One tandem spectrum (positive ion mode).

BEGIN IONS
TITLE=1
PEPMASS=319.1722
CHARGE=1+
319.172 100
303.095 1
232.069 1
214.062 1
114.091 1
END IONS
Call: Best ion formula, uncertain: C13H28NaO7+. This ion alone may not settle the call. Retention time: 2.1 min.

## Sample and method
Source: Homo sapiens
Instrument: Q Exactive
Preparation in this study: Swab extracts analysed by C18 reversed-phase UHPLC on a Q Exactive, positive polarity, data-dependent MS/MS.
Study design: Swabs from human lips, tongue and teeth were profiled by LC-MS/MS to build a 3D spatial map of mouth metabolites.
Material: mouth swab
Method: C18 RP-UHPLC, Q Exactive, positive mode
Study: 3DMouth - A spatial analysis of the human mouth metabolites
